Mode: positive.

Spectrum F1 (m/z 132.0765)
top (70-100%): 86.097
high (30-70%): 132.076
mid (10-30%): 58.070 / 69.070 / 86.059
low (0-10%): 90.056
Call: The ion is C4H10N3O2+. RT = 0.4 min

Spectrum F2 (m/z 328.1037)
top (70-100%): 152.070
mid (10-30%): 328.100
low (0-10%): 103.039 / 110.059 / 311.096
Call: [M+H]+ of C14H17NO8; a weak lead is Acetaminophen glucuronide, CC(=O)Nc1ccc(OC2OC(C(=O)O)C(O)C(O)C2O)cc1 or something close to it. RT = 0.3 min

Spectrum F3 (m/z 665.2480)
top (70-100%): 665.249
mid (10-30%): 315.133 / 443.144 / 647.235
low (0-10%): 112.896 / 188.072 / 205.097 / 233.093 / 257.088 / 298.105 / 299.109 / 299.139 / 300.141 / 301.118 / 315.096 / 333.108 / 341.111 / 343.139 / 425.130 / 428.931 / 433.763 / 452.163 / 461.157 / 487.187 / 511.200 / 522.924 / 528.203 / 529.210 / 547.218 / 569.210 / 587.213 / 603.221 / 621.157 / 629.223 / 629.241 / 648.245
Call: Candidate ion formulas, none certain: C33H37N4O11+ (score 0.15, explains 96%). Precursor loses H2O to 647.235, 2 H2O to 629.223. RT = 0.4 min

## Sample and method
Sample: run type: pooled QC
Dataset: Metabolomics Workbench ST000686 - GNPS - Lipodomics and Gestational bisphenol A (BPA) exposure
